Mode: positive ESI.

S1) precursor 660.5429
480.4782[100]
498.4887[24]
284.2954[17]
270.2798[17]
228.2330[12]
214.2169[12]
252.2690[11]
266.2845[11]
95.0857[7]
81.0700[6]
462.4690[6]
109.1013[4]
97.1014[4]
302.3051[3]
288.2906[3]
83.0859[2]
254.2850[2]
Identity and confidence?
Probably HexCer 31:0;O2, C37H73NO8, as [M+H]+. RT = 9.0 min.
Peak formulas, by exact mass: 498.4887 = C31H64NO3+; 480.4782 = C31H62NO2+; 462.4690 = C31H60NO+; 284.2954 = C18H38NO+; 270.2798 = C17H36NO+; 266.2845 = C18H36N+; 252.2690 = C17H34N+; 228.2330 = C14H30NO+; 214.2169 = C13H28NO+; 109.1013 = C8H13+; 95.0857 = C7H11+; 81.0700 = C6H9+

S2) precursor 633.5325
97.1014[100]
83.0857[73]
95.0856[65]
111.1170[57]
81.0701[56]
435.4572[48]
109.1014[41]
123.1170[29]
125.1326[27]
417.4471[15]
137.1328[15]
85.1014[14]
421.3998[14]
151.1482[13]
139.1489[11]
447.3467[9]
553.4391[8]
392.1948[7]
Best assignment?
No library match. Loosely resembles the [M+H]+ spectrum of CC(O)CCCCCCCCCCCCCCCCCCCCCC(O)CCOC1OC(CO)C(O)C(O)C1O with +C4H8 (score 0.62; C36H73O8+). Formula candidates: C37H69N4O4+ 0.19. Low-mass fragments fit 151.1482 C11H19+, 139.1489 C10H19+, 137.1328 C10H17+, 125.1326 C9H17+, 123.1170 C9H15+, 111.1170 C8H15+, 109.1014 C8H13+, 97.1014 C7H13+, 95.0856 C7H11+, 85.1014 C6H13+, 83.0857 C6H11+, 81.0701 C6H9+. RT = 8.3 min

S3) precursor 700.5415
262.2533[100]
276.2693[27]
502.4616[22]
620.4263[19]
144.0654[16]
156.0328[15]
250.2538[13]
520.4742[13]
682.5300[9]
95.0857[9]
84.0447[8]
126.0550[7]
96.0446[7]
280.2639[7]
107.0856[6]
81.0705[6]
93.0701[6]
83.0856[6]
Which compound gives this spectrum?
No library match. Formula candidates: C36H80NO7P2+ 0.13; C43H75NO4P+ 0.09. Low-mass fragments fit 144.0654 C6H10NO3+, 126.0550 C6H8NO2+, 107.0856 C8H11+, 96.0446 C5H6NO+, 95.0857 C7H11+, 93.0701 C7H9+, 84.0447 C4H6NO+, 83.0856 C6H11+, 81.0705 C6H9+. RT = 8.7 min

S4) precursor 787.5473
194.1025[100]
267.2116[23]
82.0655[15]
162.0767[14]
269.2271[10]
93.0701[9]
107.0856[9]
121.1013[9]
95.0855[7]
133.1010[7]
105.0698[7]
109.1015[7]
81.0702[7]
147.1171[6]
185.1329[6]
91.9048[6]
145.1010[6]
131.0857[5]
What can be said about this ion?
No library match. Formula: undetermined. Low-mass fragments fit 147.1171 C11H15+, 145.1010 C11H13+, 133.1010 C10H13+, 131.0857 C10H11+, 109.1015 C8H13+, 107.0856 C8H11+, 105.0698 C8H9+, 95.0855 C7H11+, 93.0701 C7H9+, 82.0655 C5H8N+, 81.0702 C6H9+. RT = 8.5 min

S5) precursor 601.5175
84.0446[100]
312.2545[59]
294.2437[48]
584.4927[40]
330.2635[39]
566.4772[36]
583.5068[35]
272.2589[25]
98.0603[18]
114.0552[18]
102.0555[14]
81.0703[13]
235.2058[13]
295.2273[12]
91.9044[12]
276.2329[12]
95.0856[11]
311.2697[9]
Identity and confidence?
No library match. Formula candidates: C34H69N2O6+ 0.85. Assuming C34H69N2O6+: fragments: 583.5068 C34H67N2O5+, 566.4772 C34H64NO5+, 330.2635 C18H36NO4+, 312.2545 C18H34NO3+, 311.2697 C18H35N2O2+, 295.2273 C18H31O3+, 294.2437 C18H32NO2+, 276.2329 C18H30NO+, 272.2589 C16H34NO2+, 235.2058 C16H27O+, 114.0552 C5H8NO2+, 102.0555 C4H8NO2+, 98.0603 C5H8NO+, 95.0856 C7H11+, 84.0446 C4H6NO+, 81.0703 C6H9+. Mass differences fit NH3 to 584.4927, H2O to 583.5068. RT = 8.7 min

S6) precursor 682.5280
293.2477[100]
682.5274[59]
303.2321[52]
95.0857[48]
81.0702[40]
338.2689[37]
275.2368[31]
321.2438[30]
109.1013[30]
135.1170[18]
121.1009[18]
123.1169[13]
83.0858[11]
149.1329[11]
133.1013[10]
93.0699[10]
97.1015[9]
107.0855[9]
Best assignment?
Ion formula probably C39H72NO8+. RT = 8.9 min.
Peak formulas, by exact mass: 682.5274 = C39H72NO8+ precursor; 338.2689 = C20H36NO3+; 321.2438 = C20H33O3+; 303.2321 = C20H31O2+; 293.2477 = C19H33O2+; 275.2368 = C19H31O+; 149.1329 = C11H17+; 135.1170 = C10H15+; 133.1013 = C10H13+; 123.1169 = C9H15+; 109.1013 = C8H13+; 107.0855 = C8H11+; 97.1015 = C7H13+; 95.0857 = C7H11+; 93.0699 = C7H9+; 83.0858 = C6H11+; 81.0702 = C6H9+

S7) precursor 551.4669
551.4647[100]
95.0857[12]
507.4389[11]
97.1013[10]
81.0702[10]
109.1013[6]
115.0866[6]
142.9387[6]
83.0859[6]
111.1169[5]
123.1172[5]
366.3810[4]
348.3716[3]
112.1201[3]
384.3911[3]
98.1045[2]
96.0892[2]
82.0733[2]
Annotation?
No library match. Formula candidates: C34H63O5+ 0.56. Top candidate: [M+H]+ of C34H62O5. Assuming C34H63O5+: fragments: 507.4389 C32H59O4+, 123.1172 C9H15+, 111.1169 C8H15+, 109.1013 C8H13+, 97.1013 C7H13+, 95.0857 C7H11+, 83.0859 C6H11+, 81.0702 C6H9+. RT = 8.7 min

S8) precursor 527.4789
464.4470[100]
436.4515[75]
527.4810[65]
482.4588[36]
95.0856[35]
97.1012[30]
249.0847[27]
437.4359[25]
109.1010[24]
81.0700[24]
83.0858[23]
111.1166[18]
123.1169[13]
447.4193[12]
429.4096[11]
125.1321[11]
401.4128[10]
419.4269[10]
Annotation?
Ion formula probably C31H63N2O4+. RT = 8.2 min.
Peak formulas, by exact mass: 527.4810 = C31H63N2O4+ precursor; 482.4588 = C30H60NO3+; 464.4470 = C30H58NO2+; 447.4193 = C30H55O2+; 437.4359 = C29H57O2+; 436.4515 = C29H58NO+; 429.4096 = C30H53O+; 419.4269 = C29H55O+; 401.4128 = C29H53+; 125.1321 = C9H17+; 123.1169 = C9H15+; 111.1166 = C8H15+; 109.1010 = C8H13+; 97.1012 = C7H13+; 95.0856 = C7H11+; 83.0858 = C6H11+; 81.0700 = C6H9+

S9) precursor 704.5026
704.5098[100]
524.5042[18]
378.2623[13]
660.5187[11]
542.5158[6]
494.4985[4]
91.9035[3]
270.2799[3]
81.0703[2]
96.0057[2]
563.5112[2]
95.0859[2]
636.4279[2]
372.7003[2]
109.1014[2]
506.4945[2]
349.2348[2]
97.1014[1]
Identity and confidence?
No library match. Formula: undetermined. Low-mass fragments fit 109.1014 C8H13+, 97.1014 C7H13+, 95.0859 C7H11+, 81.0703 C6H9+. RT = 9.0 min

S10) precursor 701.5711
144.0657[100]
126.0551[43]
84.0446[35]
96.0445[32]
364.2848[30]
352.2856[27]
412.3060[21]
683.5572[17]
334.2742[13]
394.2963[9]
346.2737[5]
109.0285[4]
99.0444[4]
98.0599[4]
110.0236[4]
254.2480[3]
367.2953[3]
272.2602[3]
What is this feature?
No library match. Formula candidates: C39H77N2O8+ 0.39. Low-mass fragments fit 144.0657 C6H10NO3+, 126.0551 C6H8NO2+, 96.0445 C5H6NO+, 84.0446 C4H6NO+. Often a marker: 84.0446 (glutamate or glutamine fragment); isomers are possible. RT = 8.8 min

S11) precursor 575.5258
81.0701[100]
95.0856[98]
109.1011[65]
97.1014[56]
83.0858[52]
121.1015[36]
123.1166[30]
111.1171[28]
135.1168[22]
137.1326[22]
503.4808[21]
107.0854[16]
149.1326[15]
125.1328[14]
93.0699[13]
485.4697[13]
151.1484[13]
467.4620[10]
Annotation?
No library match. Formula candidates: C34H71O6+ 0.72. Top candidate: [M+H]+ of C34H70O6. Assuming C34H71O6+: assigned ions: 503.4808 C34H63O2+, 485.4697 C34H61O+, 151.1484 C11H19+, 149.1326 C11H17+, 137.1326 C10H17+, 135.1168 C10H15+, 125.1328 C9H17+, 123.1166 C9H15+, 111.1171 C8H15+, 109.1011 C8H13+, 107.0854 C8H11+, 97.1014 C7H13+, 95.0856 C7H11+, 93.0699 C7H9+, 83.0858 C6H11+, 81.0701 C6H9+. RT = 8.1 min

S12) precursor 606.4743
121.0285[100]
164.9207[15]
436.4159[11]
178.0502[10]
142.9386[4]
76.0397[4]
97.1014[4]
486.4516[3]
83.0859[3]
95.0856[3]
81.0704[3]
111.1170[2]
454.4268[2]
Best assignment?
Ion formula probably C33H68NO6S+. A better scan would help confirm this. RT = 8.3 min.
Peak formulas, by exact mass: 436.4159 = C28H54NO2+; 121.0285 = C7H5O2+

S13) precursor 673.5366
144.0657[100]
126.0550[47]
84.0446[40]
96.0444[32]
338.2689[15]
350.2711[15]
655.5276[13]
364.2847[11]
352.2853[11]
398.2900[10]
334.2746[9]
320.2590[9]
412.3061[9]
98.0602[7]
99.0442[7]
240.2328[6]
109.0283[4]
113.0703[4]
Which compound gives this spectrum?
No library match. Formula candidates: C37H73N2O8+ 0.59. Top candidate: [M+H]+ of C37H72N2O8. Assuming C37H73N2O8+: fragment formulas: 655.5276 C37H71N2O7+, 412.3061 C23H42NO5+, 398.2900 C22H40NO5+, 364.2847 C22H38NO3+, 352.2853 C21H38NO3+, 350.2711 C21H36NO3+, 338.2689 C20H36NO3+, 334.2746 C21H36NO2+, 320.2590 C20H34NO2+, 240.2328 C15H30NO+, 144.0657 C6H10NO3+, 126.0550 C6H8NO2+, 109.0283 C6H5O2+, 99.0442 C5H7O2+, 98.0602 C5H8NO+, 96.0444 C5H6NO+, 84.0446 C4H6NO+. Mass differences fit H2O to 655.5276. RT = 8.1 min

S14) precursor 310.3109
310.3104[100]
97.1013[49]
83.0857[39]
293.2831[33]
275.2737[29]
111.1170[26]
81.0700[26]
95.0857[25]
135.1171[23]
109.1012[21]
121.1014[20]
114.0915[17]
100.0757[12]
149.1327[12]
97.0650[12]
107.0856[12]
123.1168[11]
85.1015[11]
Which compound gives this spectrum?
Ion C20H40NO+, likely [M+H]+ of C20H39NO; structure open. RT = 8.0 min.
Peak formulas, by exact mass: 310.3104 = C20H40NO+ precursor; 293.2831 = C20H37O+; 275.2737 = C20H35+; 149.1327 = C11H17+; 135.1171 = C10H15+; 123.1168 = C9H15+; 114.0915 = C6H12NO+; 111.1170 = C8H15+; 109.1012 = C8H13+; 107.0856 = C8H11+; 100.0757 = C5H10NO+; 97.1013 = C7H13+; 97.0650 = C6H9O+; 95.0857 = C7H11+; 85.1015 = C6H13+; 83.0857 = C6H11+; 81.0700 = C6H9+

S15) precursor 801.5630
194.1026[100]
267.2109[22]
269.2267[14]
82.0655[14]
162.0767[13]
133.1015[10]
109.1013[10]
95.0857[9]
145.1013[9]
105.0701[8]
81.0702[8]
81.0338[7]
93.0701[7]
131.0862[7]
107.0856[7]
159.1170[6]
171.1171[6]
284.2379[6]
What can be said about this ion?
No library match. Formula: undetermined. Low-mass fragments fit 171.1171 C13H15+, 159.1170 C12H15+, 145.1013 C11H13+, 133.1015 C10H13+, 131.0862 C10H11+, 109.1013 C8H13+, 107.0856 C8H11+, 105.0701 C8H9+, 95.0857 C7H11+, 93.0701 C7H9+, 82.0655 C5H8N+, 81.0702 C6H9+, 81.0338 C5H5O+. RT = 9.0 min

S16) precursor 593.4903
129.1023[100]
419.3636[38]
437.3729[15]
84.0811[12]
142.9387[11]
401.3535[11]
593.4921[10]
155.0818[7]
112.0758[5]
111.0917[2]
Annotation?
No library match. Formula candidates: C35H65N2O5+ 0.73. Assuming C35H65N2O5+: fragments: 437.3729 C26H49N2O3+, 419.3636 C26H47N2O2+, 401.3535 C26H45N2O+, 155.0818 C7H11N2O2+, 129.1023 C6H13N2O+, 112.0758 C6H10NO+, 84.0811 C5H10N+. RT = 8.0 min

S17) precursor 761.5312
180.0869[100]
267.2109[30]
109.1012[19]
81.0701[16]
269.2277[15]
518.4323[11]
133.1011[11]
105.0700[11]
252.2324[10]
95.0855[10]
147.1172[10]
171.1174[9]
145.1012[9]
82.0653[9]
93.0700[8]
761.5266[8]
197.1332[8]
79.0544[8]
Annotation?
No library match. Formula: undetermined. Low-mass fragments fit 171.1174 C13H15+, 147.1172 C11H15+, 145.1012 C11H13+, 133.1011 C10H13+, 109.1012 C8H13+, 105.0700 C8H9+, 95.0855 C7H11+, 93.0700 C7H9+, 82.0653 C5H8N+, 81.0701 C6H9+, 79.0544 C6H7+. RT = 8.2 min

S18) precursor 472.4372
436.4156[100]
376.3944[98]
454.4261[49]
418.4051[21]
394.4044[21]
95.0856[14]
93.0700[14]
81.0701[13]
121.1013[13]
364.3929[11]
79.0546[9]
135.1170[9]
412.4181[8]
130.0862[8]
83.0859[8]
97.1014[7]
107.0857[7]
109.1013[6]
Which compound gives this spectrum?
A weak lead: Cer 28:0;O3, C28H57NO4, [M+H]+. RT = 8.7 min.
Peak formulas, by exact mass: 454.4261 = C28H56NO3+; 436.4156 = C28H54NO2+; 418.4051 = C28H52NO+; 394.4044 = C26H52NO+; 376.3944 = C26H50N+; 364.3929 = C25H50N+; 135.1170 = C10H15+; 130.0862 = C6H12NO2+; 109.1013 = C8H13+; 107.0857 = C8H11+; 97.1014 = C7H13+; 95.0856 = C7H11+; 93.0700 = C7H9+; 83.0859 = C6H11+; 81.0701 = C6H9+; 79.0546 = C6H7+

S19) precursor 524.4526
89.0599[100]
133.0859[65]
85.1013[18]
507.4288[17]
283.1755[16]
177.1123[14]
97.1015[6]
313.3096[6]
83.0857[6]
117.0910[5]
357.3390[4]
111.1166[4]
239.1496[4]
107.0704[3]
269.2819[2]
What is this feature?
[M+NH4]+ of C28H58O7; a weak lead is CCCCCCCCCCCCCCCCOCCOCCOCCOCCOCCOCCO or something close to it. Class: Organooxygen compounds. RT = 8.1 min.
Ranked candidates for C28H58O7 [M+NH4]+: 0.57 CCCCCCCCCCCCCCCCOCCOCCOCCOCCOCCOCCO; 0.43 none of these
Peak formulas, by exact mass: 283.1755 = C12H27O7+; 117.0910 = C6H13O2+; 97.1015 = C7H13+; 85.1013 = C6H13+; 83.0857 = C6H11+

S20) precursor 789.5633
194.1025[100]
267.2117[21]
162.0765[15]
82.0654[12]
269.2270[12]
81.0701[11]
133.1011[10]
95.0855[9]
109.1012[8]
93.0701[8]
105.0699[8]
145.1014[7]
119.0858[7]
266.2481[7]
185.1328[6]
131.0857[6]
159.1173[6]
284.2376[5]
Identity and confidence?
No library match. Formula: undetermined. Low-mass fragments fit 159.1173 C12H15+, 145.1014 C11H13+, 133.1011 C10H13+, 131.0857 C10H11+, 119.0858 C9H11+, 109.1012 C8H13+, 105.0699 C8H9+, 95.0855 C7H11+, 93.0701 C7H9+, 82.0654 C5H8N+, 81.0701 C6H9+. RT = 9.0 min

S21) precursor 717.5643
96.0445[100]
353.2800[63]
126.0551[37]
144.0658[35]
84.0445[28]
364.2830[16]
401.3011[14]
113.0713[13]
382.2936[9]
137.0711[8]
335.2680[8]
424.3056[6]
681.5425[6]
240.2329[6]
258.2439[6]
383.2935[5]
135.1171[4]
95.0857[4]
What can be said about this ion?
Ion formula C42H78NaO7+; adduct and structure open. Another ion of the same compound would help confirm this. Some main peaks are unassigned, so the spectrum may be mixed. RT = 8.1 min

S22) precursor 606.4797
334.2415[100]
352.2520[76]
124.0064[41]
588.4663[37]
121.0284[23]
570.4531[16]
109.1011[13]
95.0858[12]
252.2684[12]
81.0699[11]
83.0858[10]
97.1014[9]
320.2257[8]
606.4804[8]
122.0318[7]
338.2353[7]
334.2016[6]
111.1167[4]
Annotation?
Ion C33H68NO6S+, likely [M+H]+ of C33H67NO6S; structure open. Class: Fatty Acyls. RT = 8.7 min.
Ranked candidates for C33H67NO6S [M+H]+: 0.07 CC(C)CCCCCCCCCCCC(O)C(=O)NC(CS(=O)(=O)O)C(O)CCCCCCCCCCCC(C)C (in silico); 0.04 CCCCCCCCCCCCCCC(O)C(=O)NC(CS(=O)(=O)O)C(O)CCCCCCCCCCCCCC; 0.89 none of these
Peak formulas, by exact mass: 606.4804 = C33H68NO6S+ precursor; 588.4663 = C33H66NO5S+; 570.4531 = C33H64NO4S+; 352.2520 = C17H38NO4S+; 338.2353 = C16H36NO4S+; 334.2415 = C17H36NO3S+; 320.2257 = C16H34NO3S+; 252.2684 = C17H34N+; 124.0064 = C2H6NO3S+; 121.0284 = C7H5O2+; 111.1167 = C8H15+; 109.1011 = C8H13+; 97.1014 = C7H13+; 95.0858 = C7H11+; 83.0858 = C6H11+; 81.0699 = C6H9+

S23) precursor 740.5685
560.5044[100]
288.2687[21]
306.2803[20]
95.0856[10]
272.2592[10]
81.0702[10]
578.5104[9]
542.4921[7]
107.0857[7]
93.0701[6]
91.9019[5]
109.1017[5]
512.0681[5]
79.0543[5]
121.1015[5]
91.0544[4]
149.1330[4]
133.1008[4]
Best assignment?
Probably HexCer 36:3;O3, C42H77NO9, as [M+H]+. RT = 9.0 min.
Peak formulas, by exact mass: 560.5044 = C36H66NO3+; 542.4921 = C36H64NO2+; 306.2803 = C20H36NO+; 288.2687 = C20H34N+; 272.2592 = C16H34NO2+; 149.1330 = C11H17+; 133.1008 = C10H13+; 109.1017 = C8H13+; 107.0857 = C8H11+; 95.0856 = C7H11+; 93.0701 = C7H9+; 91.0544 = C7H7+; 81.0702 = C6H9+; 79.0543 = C6H7+

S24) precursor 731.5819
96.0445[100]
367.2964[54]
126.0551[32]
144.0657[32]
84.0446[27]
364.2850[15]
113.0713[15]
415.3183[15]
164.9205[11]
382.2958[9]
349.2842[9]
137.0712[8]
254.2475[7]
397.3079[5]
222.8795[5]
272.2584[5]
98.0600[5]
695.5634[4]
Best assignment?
Ion formula C43H80NaO7+; adduct and structure open. Another ion of the same compound would help confirm this. Some main peaks are unassigned, so the spectrum may be mixed. RT = 8.4 min

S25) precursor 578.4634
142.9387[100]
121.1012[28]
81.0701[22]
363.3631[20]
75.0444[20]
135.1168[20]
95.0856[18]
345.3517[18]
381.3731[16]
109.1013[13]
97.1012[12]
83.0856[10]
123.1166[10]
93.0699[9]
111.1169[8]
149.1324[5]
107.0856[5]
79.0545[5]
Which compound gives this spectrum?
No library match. Formula: undetermined. Low-mass fragments fit 149.1324 C11H17+, 135.1168 C10H15+, 123.1166 C9H15+, 111.1169 C8H15+, 109.1013 C8H13+, 107.0856 C8H11+, 97.1012 C7H13+, 95.0856 C7H11+, 93.0699 C7H9+, 83.0856 C6H11+, 81.0701 C6H9+, 75.0444 C3H7O2+. RT = 8.2 min

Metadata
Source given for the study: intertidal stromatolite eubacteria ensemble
Mass spectrometer: Q Exactive
Preparation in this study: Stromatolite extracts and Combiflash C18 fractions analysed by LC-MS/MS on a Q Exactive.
Setting: intertidal pool
Data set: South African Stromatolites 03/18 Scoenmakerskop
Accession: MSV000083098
